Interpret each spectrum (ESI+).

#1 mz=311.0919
311.090 : 4 (C18H15O5+ (precursor)), 309.134 : 3, 293.080 : 8 (C18H13O4+), 277.086 : 3, 276.077 : 3, 275.071 : 3, 267.141 : 3, 265.086 : 10 (C17H13O3+), 263.071 : 3, 251.079 : 4, 248.080 : 18, 247.075 : 100 (C17H11O2+), 241.085 : 13 (C15H13O3+), 238.091 : 3, 237.089 : 12, 231.079 : 6 (C17H11O+), 229.075 : 5, 224.082 : 3, 223.078 : 5, 221.098 : 5 (C16H13O+), 220.082 : 4, 219.082 : 17 (C16H11O+), 218.076 : 4, 211.075 : 7 (C14H11O2+), 210.066 : 5, 201.059 : 3, 191.086 : 5 (C15H11+), 175.029 : 4, 173.059 : 3, 147.043 : 5 (C9H7O2+), 146.066 : 3, 145.065 : 10 (C10H9O+), 121.030 : 3, 119.053 : 4, 107.049 : 11 (C7H7O+), 95.054 : 3
C18H15O5+; most likely C18H14O5 as [M+H]+. No structure assigned. Confidence 0.86. RT 210 s.

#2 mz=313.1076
295.096 : 22 (C18H15O4+), 278.091 : 5, 277.086 : 22 (C18H13O3+), 269.108 : 4, 268.105 : 13, 267.102 : 100 (C17H15O3+), 253.087 : 7 (C16H13O3+), 250.096 : 16, 249.092 : 63 (C17H13O2+), 239.110 : 9, 226.094 : 8, 225.091 : 56 (C15H13O2+), 224.079 : 4, 223.075 : 4, 222.104 : 7, 221.096 : 55 (C16H13O+), 220.088 : 3, 211.073 : 4, 210.068 : 15 (C14H10O2+•), 208.085 : 6, 207.080 : 31 (C15H11O+), 203.085 : 4 (C16H11+), 197.098 : 8, 196.088 : 4, 193.105 : 4, 183.080 : 5 (C13H11O+), 182.075 : 6, 179.086 : 12 (C14H11+), 178.079 : 4, 174.064 : 3, 173.060 : 18 (C11H9O2+), 145.066 : 8 (C10H9O+), 131.051 : 4, 123.041 : 3, 119.049 : 9 (C8H7O+), 107.049 : 15 (C7H7O+)
C18H17O5+; most likely C18H16O5 as [M+H]+. No structure assigned. Confidence 0.90. RT 223 s.

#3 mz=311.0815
311.080 : 15 (C12H15N4O4S+ (precursor)), 245.104 : 10 (C12H13N4O2+), 230.079 : 5, 218.023 : 8 (C6H8N3O4S+ (piece *S(=O)(=O)Nc1cc(OC)nc(OC)n1)), 173.058 : 10, 157.080 : 8, 157.048 : 2, 156.077 : 100 (C6H10N3O2+ (piece *Nc1cc(OC)nc(OC)n1)), 156.011 : 36 (C6H6NO2S+ (piece *S(=O)(=O)c1ccc(N)cc1)), 155.069 : 6, 154.061 : 9 (C6H8N3O2+ (piece *Nc1cc(OC)nc(OC)n1)), 141.054 : 4, 127.050 : 4, 110.060 : 2, 108.045 : 38 (C6H6NO+), 92.049 : 15 (C6H6N+ (piece *c1ccc(N)cc1))
[M+H]+ of C12H14N4O4S, probably Sulfadimethoxine, COc1cc(NS(=O)(=O)c2ccc(N)cc2)nc(OC)n1. Class: Benzene and substituted derivatives. Confidence 0.79. RT 232 s.
Possible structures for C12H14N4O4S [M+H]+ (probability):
- Sulfadimethoxine, COc1cc(NS(=O)(=O)c2ccc(N)cc2)nc(OC)n1: 79%
- sulphamoprine, COc1cc(OC)nc(NS(=O)(=O)c2ccc(N)cc2)n1: 9%
- Sulfadoxine, COc1ncnc(NS(=O)(=O)c2ccc(N)cc2)c1OC: 5%
- other: 7%

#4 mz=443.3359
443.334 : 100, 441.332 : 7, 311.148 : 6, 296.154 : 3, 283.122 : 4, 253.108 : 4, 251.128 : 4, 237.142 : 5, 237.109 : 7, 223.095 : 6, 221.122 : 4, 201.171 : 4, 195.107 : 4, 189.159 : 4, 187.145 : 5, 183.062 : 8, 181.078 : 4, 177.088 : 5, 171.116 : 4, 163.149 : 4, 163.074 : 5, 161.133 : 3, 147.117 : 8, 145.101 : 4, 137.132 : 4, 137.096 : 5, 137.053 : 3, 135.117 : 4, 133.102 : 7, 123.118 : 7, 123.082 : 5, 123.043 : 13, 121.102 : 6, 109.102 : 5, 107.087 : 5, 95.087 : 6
Fragments with one fitting formula: 163.149 C12H19+, 161.133 C12H17+, 147.117 C11H15+, 145.101 C11H13+, 137.132 C10H17+, 135.117 C10H15+, 133.102 C10H13+, 109.102 C8H13+, 95.087 C7H11+. RT 447 s.

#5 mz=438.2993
438.305 : 9, 420.296 : 6, 285.299 : 9, 284.293 : 23 (C18H38NO+), 267.290 : 16, 266.284 : 100 (C18H36N+), 265.106 : 8, 256.215 : 6, 253.099 : 4, 251.129 : 7, 249.113 : 6, 237.108 : 6, 221.116 : 5 (C13H17O3+), 181.086 : 7, 179.070 : 6, 177.091 : 7, 175.031 : 6, 169.038 : 4, 161.095 : 5, 135.078 : 7, 129.075 : 4, 123.043 : 17, 119.086 : 9 (C9H11+), 111.080 : 5 (C7H11O+), 109.102 : 5 (C8H13+), 95.085 : 8 (C7H11+)
Likely the lipid LPE O-16:1 (C21H44NO6P, [M+H]+). Confidence 0.84. RT 399 s.

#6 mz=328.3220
328.322 : 6 (C20H42NO2+ (precursor)), 312.304 : 14, 311.297 : 90, 310.312 : 100 (C20H40NO+), 255.123 : 9, 197.077 : 8, 183.063 : 10, 181.081 : 6, 139.112 : 5 (C9H15O+), 139.076 : 6, 137.093 : 9, 125.021 : 7, 123.081 : 15 (C8H11O+), 123.043 : 14, 121.100 : 5, 121.061 : 7, 119.084 : 8, 109.100 : 15, 97.104 : 6, 97.064 : 8, 95.086 : 18 (C7H11+), 93.067 : 7, 81.071 : 15 (C6H9+), 71.085 : 9 (C5H11+), 62.062 : 13
Tentatively NAE 18:0, CCCCCCCCCCCCCCCCCC(=O)NCCO or a related isomer (C20H41NO2, [M+H]+). This scan alone may not settle the call. Confidence 0.54. RT 484 s.
Possible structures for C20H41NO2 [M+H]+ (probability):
- NAE 18:0, CCCCCCCCCCCCCCCCCC(=O)NCCO: 54%
- other: 46%

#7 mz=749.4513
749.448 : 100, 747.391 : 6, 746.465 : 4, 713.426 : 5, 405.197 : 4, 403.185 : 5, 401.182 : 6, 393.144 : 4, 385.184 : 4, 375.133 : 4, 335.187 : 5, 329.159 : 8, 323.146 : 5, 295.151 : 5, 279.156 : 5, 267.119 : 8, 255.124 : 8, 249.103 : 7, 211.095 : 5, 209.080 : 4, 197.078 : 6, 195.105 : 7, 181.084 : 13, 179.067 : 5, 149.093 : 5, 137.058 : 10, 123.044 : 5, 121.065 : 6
Best ion formula, uncertain: C34H69O17+. This scan alone may not settle the call. RT 414 s.

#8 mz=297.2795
295.114 : 15, 265.254 : 20 (C18H33O+), 247.244 : 24, 237.112 : 15, 191.179 : 12, 179.070 : 16, 177.163 : 24, 165.166 : 8, 163.149 : 23 (C12H19+), 153.127 : 12 (C10H17O+), 149.133 : 47 (C11H17+), 139.111 : 17 (C9H15O+), 137.128 : 8, 135.117 : 79 (C10H15+), 125.096 : 18 (C8H13O+), 123.118 : 12, 123.080 : 9 (C8H11O+), 123.045 : 8, 121.101 : 100 (C9H13+), 111.117 : 11 (C8H15+), 111.080 : 31 (C7H11O+), 110.105 : 10, 109.101 : 40 (C8H13+), 108.090 : 14, 107.085 : 55 (C8H11+), 105.072 : 11, 97.101 : 62 (C7H13+), 97.065 : 32 (C6H9O+), 95.086 : 50 (C7H11+), 93.070 : 58 (C7H9+), 91.057 : 10, 83.085 : 45 (C6H11+), 83.048 : 9, 81.071 : 22 (C6H9+), 79.055 : 21 (C6H7+), 69.071 : 30 (C5H9+)
C19H37O2+; most likely C19H36O2 as [M+H]+. No structure assigned. Class: Fatty Acyls. Confidence 0.81. RT 475 s.

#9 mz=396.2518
396.254 : 4 (C18H39NO6P+ (precursor)), 322.211 : 5, 268.261 : 5, 243.252 : 4, 242.248 : 15 (C15H32NO+), 237.110 : 3, 225.242 : 11, 224.238 : 100 (C15H30N+), 215.062 : 2, 139.010 : 3, 109.104 : 2, 84.082 : 3
C18H39NO6P+; most likely C18H38NO6P as [M+H]+. No structure assigned. Confidence 0.71. RT 343 s.

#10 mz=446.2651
446.259 : 4, 404.230 : 16, 403.222 : 100 (C18H37NaO6P+), 385.215 : 7, 323.260 : 4, 237.151 : 4, 195.101 : 3, 195.003 : 6 (C3H9NaO6P+), 188.841 : 3, 181.084 : 4, 179.064 : 4, 176.992 : 25 (C3H7NaO5P+), 133.100 : 3, 123.041 : 5, 120.966 : 3, 107.084 : 3
Tentatively the lipid LPE O-15:1 (C20H42NO6P, [M+Na]+). Confidence 0.81. RT 374 s.

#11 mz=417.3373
417.338 : 14 (C27H45O3+ (precursor)), 274.228 : 17, 273.222 : 56 (C19H29O+), 271.206 : 11 (C19H27O+), 256.211 : 15, 255.212 : 100 (C19H27+), 255.120 : 13, 253.194 : 12, 213.166 : 8, 209.080 : 6, 197.082 : 8, 185.134 : 6, 183.062 : 6, 179.069 : 6, 175.149 : 7 (C13H19+), 175.114 : 9, 174.139 : 6, 173.131 : 24, 161.134 : 25, 161.094 : 6, 159.116 : 14 (C12H15+), 157.103 : 9, 153.086 : 5, 151.076 : 8 (C9H11O2+), 149.135 : 13, 147.117 : 26 (C11H15+), 133.102 : 12 (C10H13+), 131.086 : 8 (C10H11+), 123.079 : 6, 123.045 : 13, 119.087 : 7 (C9H11+), 109.102 : 8, 109.065 : 7 (C7H9O+), 107.086 : 6 (C8H11+), 95.085 : 6 (C7H11+), 81.068 : 5
Likely Tigogenin, CC1CCC2(OC1)OC1CC3C4CCC5CC(O)CCC5(C)C4CCC3(C)C1C2C or a close isomer (C27H44O3, [M+H]+). Confidence 0.76. RT 501 s.
Possible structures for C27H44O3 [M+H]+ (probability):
- Tigogenin, CC1CCC2(OC1)OC1CC3C4CCC5CC(O)CCC5(C)C4CCC3(C)C1C2C: 27%
- CC1CCC2(OC1)OC1CC3C4CCC5CCCCC5(C)C4CC(O)C3(C)C1C2C: 7%
- CC1CCC2(OC1)OC1CC3C4CCC5CCC(O)CC5(C)C4CCC3(C)C1C2C: 6%
- CC1=C(CCC(C)CO)OC2CC3C4CCC5CC(O)CCC5(C)C4CCC3(C)C12: 6%
- CC1COC(C2OC3CC4C5CCC6CC(O)CCC6(C)C5CCC4(C)C3C2C)C1: 4%
- other: 50%

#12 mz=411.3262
411.328 : 11 (C28H43O2+ (precursor)), 409.218 : 9, 395.327 : 7, 393.315 : 18 (C28H41O+), 295.150 : 6, 287.201 : 7 (C19H27O2+), 255.123 : 8, 253.201 : 7, 223.094 : 10, 215.144 : 7 (C15H19O+), 213.125 : 11, 209.076 : 16, 195.100 : 6, 192.108 : 19, 191.106 : 100 (C12H15O2+), 189.091 : 8 (C12H13O2+), 179.107 : 15 (C11H15O2+), 179.069 : 7, 175.112 : 31 (C12H15O+), 174.100 : 12, 173.097 : 96 (C12H13O+), 165.089 : 7, 163.147 : 7, 159.119 : 7, 157.103 : 8, 147.116 : 12 (C11H15+), 147.080 : 12 (C10H11O+), 145.103 : 11, 143.086 : 8 (C11H11+), 135.116 : 7 (C10H15+), 123.117 : 10 (C9H15+), 123.042 : 13, 121.100 : 9, 119.086 : 10 (C9H11+), 107.086 : 6 (C8H11+), 105.069 : 7 (C8H9+)
C28H43O2+; most likely C28H42O2 as [M+H]+. No structure assigned. Confidence 0.79. RT 501 s.
Possible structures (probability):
- C=C(CCC(C)C1CCC2C3=C(CCC21C)C1(C)CCC(O)CC1=CC3=O)C(C)C as [M+H]+ (in silico): 13%
- Ergosterol peroxide, CC(C)C(C)C=CC(C)C1CCC2C1(C)CCC1C23C=CC2(CC(O)CCC12C)OO3 as [M+H-H2O]+: 7%
- other: 80%

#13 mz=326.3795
326.380 : 100 (C22H48N+ (precursor)), 255.122 : 1, 239.109 : 1, 187.227 : 5, 186.222 : 27 (C12H28N+), 185.214 : 1, 184.208 : 2, 165.051 : 1, 153.025 : 1, 151.115 : 1, 139.075 : 1, 123.040 : 1, 121.063 : 1, 119.087 : 1, 109.101 : 1, 99.026 : 1, 97.064 : 1, 95.085 : 1
Likely Didecyl-dimethylammonium, CCCCCCCCCC[N+](C)(C)CCCCCCCCCC or a close isomer (C22H48N, [M]+). Class: Organonitrogen compounds. This scan alone may not settle the call. Confidence 0.88. RT 444 s.
Possible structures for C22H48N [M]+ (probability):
- Didecyl-dimethylammonium, CCCCCCCCCC[N+](C)(C)CCCCCCCCCC: 39%
- other: 61%

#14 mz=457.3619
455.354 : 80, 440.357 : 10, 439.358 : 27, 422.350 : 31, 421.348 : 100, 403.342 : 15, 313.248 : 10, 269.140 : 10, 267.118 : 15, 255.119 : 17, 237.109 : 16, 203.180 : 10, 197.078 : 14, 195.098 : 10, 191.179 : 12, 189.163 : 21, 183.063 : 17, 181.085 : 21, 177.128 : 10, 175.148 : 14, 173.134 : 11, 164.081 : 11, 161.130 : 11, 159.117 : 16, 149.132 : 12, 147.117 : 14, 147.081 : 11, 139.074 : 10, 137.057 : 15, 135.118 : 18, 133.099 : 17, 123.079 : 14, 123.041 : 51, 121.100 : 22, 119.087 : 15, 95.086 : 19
Fragments with one fitting formula: 159.117 C12H15+, 149.132 C11H17+, 147.117 C11H15+, 119.087 C9H11+, 95.086 C7H11+. RT 474 s.

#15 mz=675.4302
675.430 : 100 (C34H60N4NaO8+ (precursor)), 673.442 : 2, 619.359 : 2, 604.378 : 7, 603.374 : 18, 589.357 : 2, 562.352 : 3, 548.331 : 3, 490.291 : 6, 476.275 : 5, 423.198 : 2 (C20H32NaO8+), 399.198 : 2, 369.189 : 2, 367.174 : 2, 343.172 : 2, 329.160 : 3, 327.135 : 2, 311.152 : 2, 283.106 : 2, 277.149 : 2, 265.112 : 2 (C6H18N4NaO6+), 255.119 : 3, 253.105 : 2, 237.113 : 3, 223.093 : 2, 222.118 : 2, 211.094 : 2, 207.066 : 2, 197.080 : 6, 183.078 : 2, 181.083 : 6, 165.057 : 2, 163.074 : 2 (C8H12NaO2+), 154.058 : 2 (C4H9N3NaO2+), 137.059 : 2, 123.041 : 6
C34H60N4NaO8+; most likely C34H60N4O8 as [M+Na]+. No structure assigned. This scan alone may not settle the call. Confidence 0.89. RT 463 s.
Possible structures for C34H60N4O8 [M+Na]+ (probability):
- CC(C)CC1NC(=O)C(C(C)C)NC(=O)C(C(C)C)OC(=O)C(CC(C)C)N(C)C(=O)C(C(C)C)NC(=O)C(CC(C)C)OC1=O: 5%
- Sporidesmolide II, CCC(C)C1N=C(O)C(C(C)C)OC(=O)C(CC(C)C)N(C)C(=O)C(C(C)C)N=C(O)C(C(C)C)OC(=O)C(CC(C)C)N=C1O: 4%
- CC(C)CC1C(=O)OC(C(C)C)C(=O)NC(C(C)C)C(=O)N(C)C(CC(C)C)C(=O)OC(C(C)C)C(=O)NC(C(C)C)C(=O)N1C (in silico): 3%
- other: 88%

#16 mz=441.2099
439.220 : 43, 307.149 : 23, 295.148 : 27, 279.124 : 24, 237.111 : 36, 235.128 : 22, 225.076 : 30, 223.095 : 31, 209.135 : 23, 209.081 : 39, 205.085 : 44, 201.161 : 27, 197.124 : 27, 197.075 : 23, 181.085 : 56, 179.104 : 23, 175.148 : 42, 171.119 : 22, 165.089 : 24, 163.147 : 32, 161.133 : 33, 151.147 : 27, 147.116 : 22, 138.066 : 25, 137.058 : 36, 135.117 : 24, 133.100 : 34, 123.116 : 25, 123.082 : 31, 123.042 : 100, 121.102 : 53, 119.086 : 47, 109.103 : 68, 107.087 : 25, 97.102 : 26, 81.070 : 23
Best ion formula, uncertain: C22H33O9+. This scan alone may not settle the call. RT 443 s.

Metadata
Species: Ceratotherium simum simum
Mass spectrometer: maXis
Preparation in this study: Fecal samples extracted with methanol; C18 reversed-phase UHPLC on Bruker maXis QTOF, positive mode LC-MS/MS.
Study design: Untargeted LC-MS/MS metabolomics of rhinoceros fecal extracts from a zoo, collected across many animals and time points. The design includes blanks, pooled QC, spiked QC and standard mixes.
Extract: methanol
Method: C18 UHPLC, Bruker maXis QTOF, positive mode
Material: feces
Project: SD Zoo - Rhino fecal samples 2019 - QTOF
Keywords: rhino, transition, fecal metabolome
Repository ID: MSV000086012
